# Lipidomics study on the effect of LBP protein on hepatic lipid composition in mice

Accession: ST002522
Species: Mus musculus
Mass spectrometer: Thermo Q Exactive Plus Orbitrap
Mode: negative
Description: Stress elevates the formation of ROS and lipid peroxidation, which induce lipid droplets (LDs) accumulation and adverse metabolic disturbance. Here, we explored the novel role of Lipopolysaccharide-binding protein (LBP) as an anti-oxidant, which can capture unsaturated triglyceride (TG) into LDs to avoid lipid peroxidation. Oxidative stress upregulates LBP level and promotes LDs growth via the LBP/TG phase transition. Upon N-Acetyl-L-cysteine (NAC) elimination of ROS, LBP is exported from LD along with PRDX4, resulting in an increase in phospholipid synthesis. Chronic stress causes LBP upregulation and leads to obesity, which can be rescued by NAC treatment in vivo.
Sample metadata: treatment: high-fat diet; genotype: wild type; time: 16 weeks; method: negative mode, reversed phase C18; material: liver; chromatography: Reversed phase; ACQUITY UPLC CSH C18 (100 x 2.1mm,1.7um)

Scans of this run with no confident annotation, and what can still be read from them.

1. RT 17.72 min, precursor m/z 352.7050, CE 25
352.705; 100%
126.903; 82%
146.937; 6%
Likely inorganic or metal-containing ion. This scan alone may not settle the call. Estimated probability 0.78.

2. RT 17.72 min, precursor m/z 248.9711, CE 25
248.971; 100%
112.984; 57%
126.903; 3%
Likely inorganic or metal-containing ion. Estimated probability 0.80. The spectrum may be mixed.

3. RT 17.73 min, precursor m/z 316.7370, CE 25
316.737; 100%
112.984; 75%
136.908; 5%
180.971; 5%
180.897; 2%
Likely inorganic or metal-containing ion. Estimated probability 0.80. The spectrum may be mixed.

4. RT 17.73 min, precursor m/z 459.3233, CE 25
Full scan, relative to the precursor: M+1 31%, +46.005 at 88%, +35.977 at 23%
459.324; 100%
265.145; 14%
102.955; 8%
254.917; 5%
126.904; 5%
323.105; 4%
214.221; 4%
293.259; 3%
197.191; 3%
Best ion formula, uncertain: C32H43O2-. Another ion of the same compound would help confirm this.

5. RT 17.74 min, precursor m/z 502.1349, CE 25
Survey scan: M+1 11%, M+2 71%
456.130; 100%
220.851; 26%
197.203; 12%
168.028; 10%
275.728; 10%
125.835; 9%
Ranked ion formulas (unconfirmed): C21H28NO11S- 0.20.

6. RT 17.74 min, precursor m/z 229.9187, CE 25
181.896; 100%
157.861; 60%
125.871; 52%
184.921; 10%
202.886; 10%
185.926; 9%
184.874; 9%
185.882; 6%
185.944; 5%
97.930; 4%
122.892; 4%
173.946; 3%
Likely inorganic or metal-containing ion. Estimated probability 0.80. The spectrum may be mixed.

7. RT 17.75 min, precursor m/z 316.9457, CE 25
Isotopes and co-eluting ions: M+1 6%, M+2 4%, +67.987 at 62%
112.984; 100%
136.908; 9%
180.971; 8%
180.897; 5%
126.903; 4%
Likely inorganic or metal-containing ion. Estimated probability 0.80.

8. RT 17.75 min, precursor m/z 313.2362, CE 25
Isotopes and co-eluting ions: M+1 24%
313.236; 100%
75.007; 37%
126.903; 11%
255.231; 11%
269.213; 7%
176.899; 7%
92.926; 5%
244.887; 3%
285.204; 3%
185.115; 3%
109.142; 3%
Best ion formula, uncertain: C18H33O4-.

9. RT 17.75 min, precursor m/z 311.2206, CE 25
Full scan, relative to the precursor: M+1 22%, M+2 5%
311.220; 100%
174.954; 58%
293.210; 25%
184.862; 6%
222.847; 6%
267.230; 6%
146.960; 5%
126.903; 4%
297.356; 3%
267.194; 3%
Best ion formula, uncertain: C18H31O4-.

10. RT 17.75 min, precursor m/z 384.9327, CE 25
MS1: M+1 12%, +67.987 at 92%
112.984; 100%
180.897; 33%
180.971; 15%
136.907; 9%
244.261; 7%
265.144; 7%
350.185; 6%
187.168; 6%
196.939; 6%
Likely inorganic or metal-containing ion. Estimated probability 0.80.

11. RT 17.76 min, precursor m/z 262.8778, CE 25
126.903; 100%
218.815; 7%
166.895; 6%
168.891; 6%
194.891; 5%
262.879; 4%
Likely inorganic or metal-containing ion. Estimated probability 0.80. The spectrum may be mixed.

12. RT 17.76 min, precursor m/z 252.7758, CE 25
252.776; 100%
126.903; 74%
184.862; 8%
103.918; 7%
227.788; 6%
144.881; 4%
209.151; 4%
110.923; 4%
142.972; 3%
Likely inorganic or metal-containing ion. Estimated probability 0.80.

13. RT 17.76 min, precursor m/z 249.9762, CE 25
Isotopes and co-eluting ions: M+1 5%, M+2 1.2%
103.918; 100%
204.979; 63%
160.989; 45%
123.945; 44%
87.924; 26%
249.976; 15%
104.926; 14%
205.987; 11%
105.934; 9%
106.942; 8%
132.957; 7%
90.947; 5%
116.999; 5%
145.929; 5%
Likely inorganic or metal-containing ion. Estimated probability 0.80.

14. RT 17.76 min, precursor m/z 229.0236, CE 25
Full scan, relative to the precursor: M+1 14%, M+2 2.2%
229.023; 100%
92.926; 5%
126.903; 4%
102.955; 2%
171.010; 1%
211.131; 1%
Likely inorganic or metal-containing ion. Estimated probability 0.80.

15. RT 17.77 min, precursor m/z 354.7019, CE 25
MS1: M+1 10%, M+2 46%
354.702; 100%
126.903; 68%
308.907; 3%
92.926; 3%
Likely inorganic or metal-containing ion. Estimated probability 0.80.

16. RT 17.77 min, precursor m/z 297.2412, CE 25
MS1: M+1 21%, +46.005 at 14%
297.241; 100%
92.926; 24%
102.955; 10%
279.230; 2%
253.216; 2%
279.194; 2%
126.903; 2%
Likely inorganic or metal-containing ion. Estimated probability 0.80.

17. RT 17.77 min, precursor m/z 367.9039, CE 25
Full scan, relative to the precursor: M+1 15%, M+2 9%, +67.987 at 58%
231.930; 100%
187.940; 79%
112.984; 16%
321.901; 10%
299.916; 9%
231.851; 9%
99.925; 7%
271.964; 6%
Likely inorganic or metal-containing ion. Estimated probability 0.80.

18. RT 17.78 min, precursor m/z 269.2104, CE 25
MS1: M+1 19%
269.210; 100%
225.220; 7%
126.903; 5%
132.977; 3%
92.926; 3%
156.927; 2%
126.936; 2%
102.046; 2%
Best ion formula, uncertain: C16H29O3-. This scan alone may not settle the call.

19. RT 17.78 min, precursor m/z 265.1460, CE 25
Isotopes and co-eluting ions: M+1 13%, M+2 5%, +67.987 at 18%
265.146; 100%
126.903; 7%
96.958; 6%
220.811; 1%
Likely inorganic or metal-containing ion. Estimated probability 0.80.

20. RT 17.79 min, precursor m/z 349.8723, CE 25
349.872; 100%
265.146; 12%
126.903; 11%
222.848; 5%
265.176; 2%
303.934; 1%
Likely inorganic or metal-containing ion. Estimated probability 0.80.

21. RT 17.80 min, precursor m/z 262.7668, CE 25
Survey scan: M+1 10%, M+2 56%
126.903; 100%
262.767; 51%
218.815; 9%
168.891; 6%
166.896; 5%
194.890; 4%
Likely inorganic or metal-containing ion. Estimated probability 0.80.

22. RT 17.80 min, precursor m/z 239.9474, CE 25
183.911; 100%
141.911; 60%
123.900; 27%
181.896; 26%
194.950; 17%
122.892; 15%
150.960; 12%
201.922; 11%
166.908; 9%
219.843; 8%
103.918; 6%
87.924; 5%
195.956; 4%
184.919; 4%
Likely inorganic or metal-containing ion. Estimated probability 0.80.

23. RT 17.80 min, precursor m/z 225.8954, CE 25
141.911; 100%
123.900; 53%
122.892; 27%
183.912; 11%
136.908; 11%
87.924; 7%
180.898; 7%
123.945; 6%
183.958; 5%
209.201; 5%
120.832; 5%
Likely inorganic or metal-containing ion. Estimated probability 0.80.

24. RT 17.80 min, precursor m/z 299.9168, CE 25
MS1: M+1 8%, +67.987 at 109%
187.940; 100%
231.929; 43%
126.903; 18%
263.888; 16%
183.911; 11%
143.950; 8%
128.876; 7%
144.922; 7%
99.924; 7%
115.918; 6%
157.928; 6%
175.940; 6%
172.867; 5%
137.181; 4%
Likely inorganic or metal-containing ion. Estimated probability 0.80.

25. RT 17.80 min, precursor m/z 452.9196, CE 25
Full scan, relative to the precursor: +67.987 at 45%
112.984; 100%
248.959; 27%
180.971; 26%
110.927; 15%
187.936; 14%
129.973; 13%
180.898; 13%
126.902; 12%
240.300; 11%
Likely inorganic or metal-containing ion. Estimated probability 0.80.

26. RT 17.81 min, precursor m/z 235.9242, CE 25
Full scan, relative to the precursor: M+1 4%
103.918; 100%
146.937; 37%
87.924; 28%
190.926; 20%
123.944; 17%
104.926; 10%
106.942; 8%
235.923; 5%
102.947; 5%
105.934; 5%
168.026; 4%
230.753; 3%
Likely inorganic or metal-containing ion. Estimated probability 0.80.

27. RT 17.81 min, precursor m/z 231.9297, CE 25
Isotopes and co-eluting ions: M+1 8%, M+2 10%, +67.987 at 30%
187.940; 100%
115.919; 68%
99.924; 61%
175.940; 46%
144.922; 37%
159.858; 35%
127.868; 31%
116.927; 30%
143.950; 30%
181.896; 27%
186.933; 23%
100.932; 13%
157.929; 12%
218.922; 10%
Likely inorganic or metal-containing ion. Estimated probability 0.80.

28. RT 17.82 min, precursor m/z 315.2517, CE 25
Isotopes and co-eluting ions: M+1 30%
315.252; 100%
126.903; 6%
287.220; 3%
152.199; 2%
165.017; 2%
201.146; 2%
Best ion formula, uncertain: C18H35O4-.

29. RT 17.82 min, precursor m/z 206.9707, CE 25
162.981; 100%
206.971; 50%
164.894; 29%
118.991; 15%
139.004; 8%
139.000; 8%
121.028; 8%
Likely inorganic or metal-containing ion. Estimated probability 0.80.
